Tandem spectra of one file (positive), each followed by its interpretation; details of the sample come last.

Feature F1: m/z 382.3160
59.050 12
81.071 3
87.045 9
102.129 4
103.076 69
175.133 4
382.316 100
Fragments with one fitting formula: 103.076 C5H11O2+, 102.129 C6H16N+, 87.045 C4H7O2+, 59.050 C3H7O+. Retention 0.0 min.

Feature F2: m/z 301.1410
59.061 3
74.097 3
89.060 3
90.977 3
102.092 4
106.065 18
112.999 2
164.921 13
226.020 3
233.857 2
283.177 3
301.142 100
Fragments with one fitting formula: 106.065 C7H8N+, 89.060 C4H9O2+, 74.097 C4H12N+, 59.061 C2H7N2+. Retention 0.1 min.

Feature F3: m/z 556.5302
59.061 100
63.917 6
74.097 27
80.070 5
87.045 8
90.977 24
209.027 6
Fragments with one fitting formula: 87.045 C4H7O2+, 74.097 C4H12N+, 59.061 C2H7N2+. Retention 0.1 min.

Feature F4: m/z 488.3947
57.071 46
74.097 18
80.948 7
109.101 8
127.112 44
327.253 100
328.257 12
Best ion formula, uncertain: C27H54NO6+. Retention 0.1 min.
Annotated peaks: 57.071: C4H9+; 109.101: C8H13+; 127.112: C8H15O+; 327.253: C19H35O4+ (C8H19NO2 lost)

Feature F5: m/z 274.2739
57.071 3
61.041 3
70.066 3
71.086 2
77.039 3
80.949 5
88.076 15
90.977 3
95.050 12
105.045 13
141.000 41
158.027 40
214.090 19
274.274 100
Composition C16H36NO2+; not identified further. Retention 0.1 min.

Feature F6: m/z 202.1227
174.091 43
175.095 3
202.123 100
[M+H]+ of C13H15NO; best candidate, uncertain: 6-ethoxy-2,4-dimethylquinoline, CCOc1ccc2nc(C)cc(C)c2c1. Retention 0.2 min.
Annotated peaks: 174.091: C11H12NO+ (C2H4 lost); 202.123: C13H16NO+ precursor
Chance of each structure for C13H15NO [M+H]+: 6-ethoxy-2,4-dimethylquinoline, CCOc1ccc2nc(C)cc(C)c2c1 67%; none of these 33%

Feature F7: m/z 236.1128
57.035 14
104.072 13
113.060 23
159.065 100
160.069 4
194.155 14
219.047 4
[M+NH4]+ of C9H14O6; probably triacetin, CC(=O)OCC(COC(C)=O)OC(C)=O or a near isomer. Retention 0.3 min.
Annotated peaks: 57.035: C3H5O+ (C6H13NO5 lost); 113.060: C6H9O2+ (C3H9NO4 lost); 159.065: C7H11O4+ (C2H7NO2 lost)
Chance of each structure for C9H14O6 [M+NH4]+: triacetin, CC(=O)OCC(COC(C)=O)OC(C)=O 42%; 1,1-diacetyloxypropan-2-yl acetate, CC(=O)OC(C)C(OC(C)=O)OC(C)=O 4%; none of these 54%

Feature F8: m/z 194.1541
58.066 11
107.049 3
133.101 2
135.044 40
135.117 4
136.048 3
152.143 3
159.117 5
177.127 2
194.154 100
C12H20NO+; most likely C12H19NO as [M+H]+. No structure assigned. Retention 0.3 min.

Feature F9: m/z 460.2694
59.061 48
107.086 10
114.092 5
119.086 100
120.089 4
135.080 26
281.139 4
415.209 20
Fragments with one fitting formula: 119.086 C9H11+, 107.086 C8H11+, 59.061 C2H7N2+. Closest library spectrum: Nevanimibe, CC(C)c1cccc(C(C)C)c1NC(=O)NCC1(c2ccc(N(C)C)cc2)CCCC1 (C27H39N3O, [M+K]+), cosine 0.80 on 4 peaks; too weak to name it. Retention 0.4 min.

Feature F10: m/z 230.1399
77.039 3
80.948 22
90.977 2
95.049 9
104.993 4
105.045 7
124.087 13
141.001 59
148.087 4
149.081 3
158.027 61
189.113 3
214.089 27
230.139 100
Best ion formula, uncertain: C12H16N5+. This spectrum alone may not be enough to confirm it. Much of the strong signal is not assigned to this ion. Retention 0.5 min.

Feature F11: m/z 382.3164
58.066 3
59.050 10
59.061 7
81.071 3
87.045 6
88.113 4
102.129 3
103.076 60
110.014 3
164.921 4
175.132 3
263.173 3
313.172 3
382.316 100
Fragments with one fitting formula: 103.076 C5H11O2+, 102.129 C6H16N+, 88.113 C5H14N+, 87.045 C4H7O2+, 81.071 C6H9+, 59.061 C2H7N2+, 59.050 C3H7O+, 58.066 C3H8N+. Candidate ion formulas, none certain: C20H40N5O2+, score 0.32. Retention 0.5 min.

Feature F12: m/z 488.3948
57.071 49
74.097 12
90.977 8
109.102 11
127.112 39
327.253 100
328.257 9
Best ion formula, uncertain: C27H54NO6+. Retention 0.6 min.
Annotated peaks: 57.071: C4H9+; 109.102: C8H13+; 127.112: C8H15O+; 327.253: C19H35O4+ (C8H19NO2 lost)

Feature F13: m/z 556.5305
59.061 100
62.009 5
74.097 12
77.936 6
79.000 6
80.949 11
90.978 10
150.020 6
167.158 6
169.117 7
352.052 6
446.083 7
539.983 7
Fragments with one fitting formula: 74.097 C4H12N+, 59.061 C2H7N2+. Retention 0.6 min.

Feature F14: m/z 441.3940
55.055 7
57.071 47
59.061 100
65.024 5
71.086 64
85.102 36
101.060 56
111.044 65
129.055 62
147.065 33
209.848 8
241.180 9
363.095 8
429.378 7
C27H53O4+; most likely C27H52O4 as [M+H]+. No structure assigned. Likely class: Fatty Acyls. Retention 0.6 min.
Annotated peaks: 55.055: C4H7+; 57.071: C4H9+; 65.024: CH5O3+; 71.086: C5H11+; 85.102: C6H13+; 101.060: C5H9O2+; 111.044: C6H7O2+; 129.055: C6H9O3+; 147.065: C6H11O4+; 241.180: C14H25O3+
Chance of each structure for C27H52O4 [M+H]+: CCCCCCCCCCCCCOC(=O)CCCCC(=O)OCCCCCCCC (in silico) 14%; none of these 86%

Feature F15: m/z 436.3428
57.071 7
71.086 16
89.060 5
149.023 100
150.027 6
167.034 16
C26H46NO4+; most likely C26H42O4 as [M+NH4]+. No structure assigned. Likely class: Benzene and substituted derivatives. Retention 0.6 min.
Annotated peaks: 57.071: C4H9+; 71.086: C5H11+; 149.023: C8H5O3+; 167.034: C8H7O4+
Chance of each structure for C26H42O4 [M+NH4]+: Dinonyl phthalate, CCCCCCCCCOC(=O)c1ccccc1C(=O)OCCCCCCCCC 11%; Octyl decyl phthalate, CCCCCCCCCCOC(=O)c1ccccc1C(=O)OCCCCCCCC 5%; 1-O-heptyl 2-O-undecyl benzene-1,2-dicarboxylate, CCCCCCCCCCCOC(=O)c1ccccc1C(=O)OCCCCCCC 4%; bis(2-ethylheptyl) benzene-1,2-dicarboxylate, CCCCCC(CC)COC(=O)c1ccccc1C(=O)OCC(CC)CCCCC 3%; none of these 77%

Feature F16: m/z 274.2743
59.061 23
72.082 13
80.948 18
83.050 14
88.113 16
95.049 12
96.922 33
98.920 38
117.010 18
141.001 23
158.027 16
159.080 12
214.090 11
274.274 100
Composition C16H36NO2+; not identified further. This scan alone may not settle the call. Much of the strong signal is not assigned to this ion. Retention 0.6 min.

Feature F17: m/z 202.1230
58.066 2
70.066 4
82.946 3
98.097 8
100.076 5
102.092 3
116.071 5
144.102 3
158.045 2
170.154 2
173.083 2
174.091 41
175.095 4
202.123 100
C13H16NO+; most likely C13H15NO as [M+H]+. No structure assigned. Likely class: Quinolines and derivatives. Retention 0.6 min.
Annotated peaks: 58.066: C3H8N+ (C10H8O lost); 70.066: C4H8N+ (C9H8O lost); 98.097: C6H12N+ (C7H4O lost); 100.076: C5H10NO+ (C8H6 lost); 102.092: C5H12NO+ (C8H4 lost); 174.091: C11H12NO+ (C2H4 lost); 202.123: C13H16NO+ precursor
Chance of each structure for C13H15NO [M+H]+: 6-ethoxy-2,4-dimethylquinoline, CCOc1ccc2nc(C)cc(C)c2c1 30%; none of these 70%

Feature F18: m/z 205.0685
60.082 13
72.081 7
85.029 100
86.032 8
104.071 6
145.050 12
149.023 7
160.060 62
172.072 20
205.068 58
[M+Na]+ of C6H14O6; probably Mannitol, OCC(O)C(O)C(O)C(O)CO or a near isomer. Likely class: Organooxygen compounds. This scan alone may not settle the call. Retention 0.6 min.
Annotated peaks: 85.029: C4H5O2+ (C2H9NaO4 lost); 145.050: C6H9O4+ (H5NaO2 lost); 205.068: C6H14NaO6+ precursor
Chance of each structure for C6H14O6 [M+Na]+: Mannitol, OCC(O)C(O)C(O)C(O)CO 87%; none of these 13%

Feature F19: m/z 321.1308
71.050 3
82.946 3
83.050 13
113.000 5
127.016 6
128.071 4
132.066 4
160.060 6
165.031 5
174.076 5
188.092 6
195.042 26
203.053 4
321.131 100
Fragments with one fitting formula: 132.066 C5H10NO3+, 83.050 C5H7O+, 71.050 C4H7O+. Retention 0.6 min.

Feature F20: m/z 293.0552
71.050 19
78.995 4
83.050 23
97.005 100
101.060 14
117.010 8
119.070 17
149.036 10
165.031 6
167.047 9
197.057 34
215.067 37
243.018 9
C7H19O8P2+; most likely C7H18O8P2 as [M+H]+. No structure assigned. This scan alone may not settle the call. Retention 0.6 min.
Annotated peaks: 71.050: C4H7O+; 83.050: C5H7O+; 97.005: CH6O3P+ (C6H13O5P lost); 101.060: C5H9O2+ (C2H10O6P2 lost); 119.070: C5H11O3+ (C2H8O5P2 lost); 149.036: C5H10O3P+ (C2H9O5P lost); 165.031: C5H10O4P+ (C2H9O4P lost); 167.047: C5H12O4P+ (C2H7O4P lost); 197.057: C6H14O5P+ (CH5O3P lost); 243.018: C6H13O6P2+ (CH6O2 lost)
Chance of each structure for C7H18O8P2 [M+H]+: CP(=O)(O)OCC(CO)(CO)COP(C)(=O)O 37%; none of these 63%

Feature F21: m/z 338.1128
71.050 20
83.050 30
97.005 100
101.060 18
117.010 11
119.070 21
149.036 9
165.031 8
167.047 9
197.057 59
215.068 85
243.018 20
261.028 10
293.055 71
Fragments with one fitting formula: 119.070 C5H11O3+, 101.060 C5H9O2+, 83.050 C5H7O+, 71.050 C4H7O+. Retention 0.6 min.

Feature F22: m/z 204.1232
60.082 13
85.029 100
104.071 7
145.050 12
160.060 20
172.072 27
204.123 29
Tentatively Acetylcarnitine, CC(=O)OC(CC(=O)O)C[N+](C)(C)C or a related isomer (C9H18NO4, [M]+). Retention 0.7 min.
Annotated peaks: 60.082: C3H10N+ (C6H8O4 lost); 85.029: C4H5O2+ (C5H13NO2 lost); 104.071: C4H10NO2+ (C5H8O2 lost); 145.050: C6H9O4+ (C3H9N lost); 160.060: C6H10NO4+ (C3H8 lost); 204.123: C9H18NO4+ precursor
Chance of each structure for C9H18NO4 [M+H]+: Acetylcarnitine, CC(=O)OC(CC(=O)O)C[N+](C)(C)C 30%; none of these 70%

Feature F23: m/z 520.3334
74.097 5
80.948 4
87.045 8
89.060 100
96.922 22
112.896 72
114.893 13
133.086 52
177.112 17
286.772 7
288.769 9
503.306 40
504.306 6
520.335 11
[M+NH4]+ of C22H46O12; best candidate, uncertain: undecaethylene glycol, OCCOCCOCCOCCOCCOCCOCCOCCOCCOCCOCCO. Likely class: Organooxygen compounds. Retention 0.7 min.
Annotated peaks: 87.045: C4H7O2+; 89.060: C4H9O2+; 133.086: C6H13O3+; 177.112: C8H17O4+; 503.306: C22H47O12+ (NH3 lost); 520.335: C22H50NO12+ precursor
Chance of each structure for C22H46O12 [M+NH4]+: undecaethylene glycol, OCCOCCOCCOCCOCCOCCOCCOCCOCCOCCOCCO 63%; none of these 37%

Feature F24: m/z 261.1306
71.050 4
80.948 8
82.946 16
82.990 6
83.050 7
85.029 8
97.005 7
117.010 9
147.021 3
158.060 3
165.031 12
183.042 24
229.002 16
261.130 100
Fragments with one fitting formula: 83.050 C5H7O+, 71.050 C4H7O+. Retention 0.7 min.

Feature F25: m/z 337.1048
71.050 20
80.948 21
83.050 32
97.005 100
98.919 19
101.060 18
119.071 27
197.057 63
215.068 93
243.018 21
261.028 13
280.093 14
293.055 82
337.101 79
Fragments with one fitting formula: 119.071 C5H11O3+, 101.060 C5H9O2+, 83.050 C5H7O+, 71.050 C4H7O+. Retention 0.7 min.

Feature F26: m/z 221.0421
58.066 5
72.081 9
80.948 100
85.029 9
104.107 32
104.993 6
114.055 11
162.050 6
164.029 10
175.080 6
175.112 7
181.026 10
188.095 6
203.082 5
Fragments with one fitting formula: 114.055 C5H8NO2+, 85.029 C4H5O2+. Retention 0.7 min.

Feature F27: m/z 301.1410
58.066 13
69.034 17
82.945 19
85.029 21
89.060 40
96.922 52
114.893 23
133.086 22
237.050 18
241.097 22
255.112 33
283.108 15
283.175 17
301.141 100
Composition C16H22NaO4+; not identified further. This ion alone may not settle the call. Much of the strong signal is not assigned to this ion. Retention 0.7 min.

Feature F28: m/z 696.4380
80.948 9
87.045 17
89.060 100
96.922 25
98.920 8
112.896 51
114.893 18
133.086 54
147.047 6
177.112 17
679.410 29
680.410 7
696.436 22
Likely HO-PEG15-OH, OCCOCCOCCOCCOCCOCCOCCOCCOCCOCCOCCOCCOCCOCCOCCO (C30H62O16, [M+NH4]+). Likely class: Organooxygen compounds. Retention 0.7 min.
Annotated peaks: 87.045: C4H7O2+; 89.060: C4H9O2+ (piece *CCOCCO); 133.086: C6H13O3+ (piece *CCOCCOCCO); 696.436: C30H66NO16+ precursor
Chance of each structure for C30H62O16 [M+NH4]+: HO-PEG15-OH, OCCOCCOCCOCCOCCOCCOCCOCCOCCOCCOCCOCCOCCOCCOCCO 85%; none of these 15%

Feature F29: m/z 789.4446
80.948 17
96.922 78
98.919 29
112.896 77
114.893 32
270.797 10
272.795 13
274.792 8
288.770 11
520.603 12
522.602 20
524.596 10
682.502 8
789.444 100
Best ion formula, uncertain: C34H70NaO18+. This ion alone may not settle the call. Much of the strong signal is not assigned to this ion. Retention 0.7 min.

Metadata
Source: Homo sapiens
Material: plasma
Extract: chloroform/methanol (2:1)
Data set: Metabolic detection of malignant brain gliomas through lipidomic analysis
